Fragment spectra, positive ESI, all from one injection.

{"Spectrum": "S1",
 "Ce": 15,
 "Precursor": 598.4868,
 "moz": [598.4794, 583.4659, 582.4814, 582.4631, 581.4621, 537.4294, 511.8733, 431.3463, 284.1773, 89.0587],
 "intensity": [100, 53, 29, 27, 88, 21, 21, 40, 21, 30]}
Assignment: Losses from the precursor: NH3 to 581.4621. Observed at 1689 s.

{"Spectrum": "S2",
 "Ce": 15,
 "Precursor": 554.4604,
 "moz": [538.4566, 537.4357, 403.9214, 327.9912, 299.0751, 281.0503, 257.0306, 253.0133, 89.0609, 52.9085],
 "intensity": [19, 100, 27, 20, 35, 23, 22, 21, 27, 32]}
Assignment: Losses from the precursor: NH3 to 537.4357. Observed at 1690 s.

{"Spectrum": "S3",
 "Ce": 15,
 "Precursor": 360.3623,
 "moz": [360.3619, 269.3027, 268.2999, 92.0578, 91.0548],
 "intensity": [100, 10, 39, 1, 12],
 "ann": ["C25H46N+ precursor", "", "C18H38N+ loss of C7H8", "", "C7H7+"]}
Assignment: [M]+ of C25H46N; a weak lead is Cetalkonium, CCCCCCCCCCCCCCCC[N+](C)(C)Cc1ccccc1 or something close to it. This scan alone may not settle the call. Observed at 1693 s.
Structure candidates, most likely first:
0.58 Cetalkonium, CCCCCCCCCCCCCCCC[N+](C)(C)Cc1ccccc1 as [M]+
0.03 N-benzyloctadecan-1-amine, CCCCCCCCCCCCCCCCCCNCc1ccccc1 as [M+H]+
0.39 other

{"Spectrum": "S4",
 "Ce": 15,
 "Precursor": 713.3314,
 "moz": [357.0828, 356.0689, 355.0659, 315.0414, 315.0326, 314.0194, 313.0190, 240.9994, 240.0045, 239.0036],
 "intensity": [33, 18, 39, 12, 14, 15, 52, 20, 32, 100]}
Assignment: Formula candidates: C35H53O15+ 0.09. Observed at 1693 s.

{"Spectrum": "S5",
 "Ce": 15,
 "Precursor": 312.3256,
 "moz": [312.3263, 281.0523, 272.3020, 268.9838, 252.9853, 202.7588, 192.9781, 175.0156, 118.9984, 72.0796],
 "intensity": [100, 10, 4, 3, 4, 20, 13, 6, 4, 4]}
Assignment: Unknown. Observed at 1695 s.

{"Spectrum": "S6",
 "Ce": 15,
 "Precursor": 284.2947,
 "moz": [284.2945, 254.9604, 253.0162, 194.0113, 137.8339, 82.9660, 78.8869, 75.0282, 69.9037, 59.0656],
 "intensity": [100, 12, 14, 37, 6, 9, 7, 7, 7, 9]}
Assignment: Ion formula probably C18H38NO+. Observed at 1696 s.

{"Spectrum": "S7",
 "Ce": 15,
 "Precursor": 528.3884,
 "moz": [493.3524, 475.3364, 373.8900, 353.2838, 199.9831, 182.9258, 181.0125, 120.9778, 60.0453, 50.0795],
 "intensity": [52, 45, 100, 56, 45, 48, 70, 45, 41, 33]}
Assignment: Losses from the precursor: H2O + NH3 to 493.3524. Observed at 1699 s.

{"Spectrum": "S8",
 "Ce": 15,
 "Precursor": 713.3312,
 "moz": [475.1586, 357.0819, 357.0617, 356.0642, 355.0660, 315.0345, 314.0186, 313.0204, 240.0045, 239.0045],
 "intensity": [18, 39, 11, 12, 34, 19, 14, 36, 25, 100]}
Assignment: Formula candidates: C42H49O10+ 0.13. Observed at 1736 s.

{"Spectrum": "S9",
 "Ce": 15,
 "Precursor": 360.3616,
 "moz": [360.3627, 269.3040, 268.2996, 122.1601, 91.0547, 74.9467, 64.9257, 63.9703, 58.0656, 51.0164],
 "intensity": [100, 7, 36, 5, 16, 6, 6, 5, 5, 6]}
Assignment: [M]+ of C25H46N; a weak lead is Cetalkonium, CCCCCCCCCCCCCCCC[N+](C)(C)Cc1ccccc1 or something close to it. Observed at 1746 s.

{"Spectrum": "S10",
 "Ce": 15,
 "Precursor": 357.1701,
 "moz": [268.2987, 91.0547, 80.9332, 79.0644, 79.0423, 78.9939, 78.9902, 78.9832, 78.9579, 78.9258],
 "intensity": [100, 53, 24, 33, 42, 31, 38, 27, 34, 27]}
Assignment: Not annotated. Observed at 1765 s.

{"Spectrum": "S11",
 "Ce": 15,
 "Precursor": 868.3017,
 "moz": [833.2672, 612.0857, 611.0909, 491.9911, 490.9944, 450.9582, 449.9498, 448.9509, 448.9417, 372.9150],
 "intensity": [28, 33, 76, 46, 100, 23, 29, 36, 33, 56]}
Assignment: Losses from the precursor: H2O + NH3 to 833.2672. Observed at 1768 s.

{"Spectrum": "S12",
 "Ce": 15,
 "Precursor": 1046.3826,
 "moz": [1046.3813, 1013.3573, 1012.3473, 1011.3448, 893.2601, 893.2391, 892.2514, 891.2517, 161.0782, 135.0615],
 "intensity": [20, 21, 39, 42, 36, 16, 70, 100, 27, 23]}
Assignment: Losses from the precursor: H2O + NH3 to 1011.3448. Observed at 1773 s.

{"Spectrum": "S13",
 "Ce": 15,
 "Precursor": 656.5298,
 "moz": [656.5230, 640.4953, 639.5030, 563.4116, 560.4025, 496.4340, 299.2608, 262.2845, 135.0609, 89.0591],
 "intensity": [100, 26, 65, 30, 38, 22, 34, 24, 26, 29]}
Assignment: Losses from the precursor: NH3 to 639.5030. Observed at 1774 s.

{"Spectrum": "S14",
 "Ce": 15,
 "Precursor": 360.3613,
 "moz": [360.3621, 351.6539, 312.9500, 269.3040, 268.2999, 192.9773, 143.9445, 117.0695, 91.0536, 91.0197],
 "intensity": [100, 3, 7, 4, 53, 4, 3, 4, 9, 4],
 "ann": ["C25H46N+ precursor", "", "", "", "C18H38N+ loss of C7H8", "", "", "C9H9+", "C7H7+", ""]}
Assignment: [M]+ of C25H46N; a weak lead is Cetalkonium, CCCCCCCCCCCCCCCC[N+](C)(C)Cc1ccccc1 or something close to it. Observed at 1778 s.
Structure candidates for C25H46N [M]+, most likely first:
0.62 Cetalkonium, CCCCCCCCCCCCCCCC[N+](C)(C)Cc1ccccc1
0.03 benzyl-ethyl-methyl-pentadecylazanium, CCCCCCCCCCCCCCC[N+](C)(CC)Cc1ccccc1
0.35 other

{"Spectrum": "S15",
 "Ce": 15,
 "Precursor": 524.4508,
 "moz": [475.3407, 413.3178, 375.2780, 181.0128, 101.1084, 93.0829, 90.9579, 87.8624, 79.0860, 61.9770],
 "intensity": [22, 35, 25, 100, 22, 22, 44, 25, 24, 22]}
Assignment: Unknown. Observed at 1781 s.

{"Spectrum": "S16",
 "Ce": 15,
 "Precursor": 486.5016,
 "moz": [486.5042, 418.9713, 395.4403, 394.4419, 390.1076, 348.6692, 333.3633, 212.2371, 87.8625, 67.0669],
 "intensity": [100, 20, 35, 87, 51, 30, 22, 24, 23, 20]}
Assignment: Ion formula probably C34H64N+. This scan alone may not settle the call. Some main peaks are unassigned, so the spectrum may be mixed. Observed at 1789 s.

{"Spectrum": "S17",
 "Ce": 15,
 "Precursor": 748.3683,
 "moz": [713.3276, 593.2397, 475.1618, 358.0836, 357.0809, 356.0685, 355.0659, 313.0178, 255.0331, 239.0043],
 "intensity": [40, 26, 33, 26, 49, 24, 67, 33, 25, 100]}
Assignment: Formula candidates: C42H54NO11+ 0.17. Losses from the precursor: H2O + NH3 to 713.3276. Observed at 1791 s.

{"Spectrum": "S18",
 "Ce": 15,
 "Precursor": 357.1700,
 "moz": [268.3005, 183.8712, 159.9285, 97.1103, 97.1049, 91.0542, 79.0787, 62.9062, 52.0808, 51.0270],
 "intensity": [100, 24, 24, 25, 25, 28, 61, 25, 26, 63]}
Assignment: No confident match or formula. Observed at 1807 s.

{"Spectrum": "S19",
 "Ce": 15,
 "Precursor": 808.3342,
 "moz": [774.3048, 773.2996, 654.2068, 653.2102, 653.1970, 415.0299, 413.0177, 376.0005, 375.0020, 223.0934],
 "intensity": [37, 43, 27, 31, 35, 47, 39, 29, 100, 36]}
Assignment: Losses from the precursor: H2O + NH3 to 773.2996. Observed at 1811 s.

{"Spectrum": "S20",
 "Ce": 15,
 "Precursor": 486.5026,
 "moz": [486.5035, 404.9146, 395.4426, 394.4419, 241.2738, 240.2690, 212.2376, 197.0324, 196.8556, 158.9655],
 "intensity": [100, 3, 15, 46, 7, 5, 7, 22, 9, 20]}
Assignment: Ion formula probably C34H64N+. This scan alone may not settle the call. Observed at 1820 s.

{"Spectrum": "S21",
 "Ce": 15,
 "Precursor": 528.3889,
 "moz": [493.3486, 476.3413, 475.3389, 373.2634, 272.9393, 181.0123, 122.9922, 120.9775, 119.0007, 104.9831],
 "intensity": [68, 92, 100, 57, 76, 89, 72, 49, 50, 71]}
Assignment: Losses from the precursor: H2O + NH3 to 493.3486. Observed at 1827 s.

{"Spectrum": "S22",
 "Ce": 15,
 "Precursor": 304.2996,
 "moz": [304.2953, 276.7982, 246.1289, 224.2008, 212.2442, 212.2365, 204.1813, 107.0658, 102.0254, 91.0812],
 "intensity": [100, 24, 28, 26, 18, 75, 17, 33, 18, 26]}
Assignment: [M]+ of C21H38N; a weak lead is Benzododecinium, CCCCCCCCCCCC[N+](C)(C)Cc1ccccc1 or something close to it. Some main peaks are unassigned, so the spectrum may be mixed. Observed at 1885 s.

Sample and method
Instrument: Waters SYNAPT G2-S
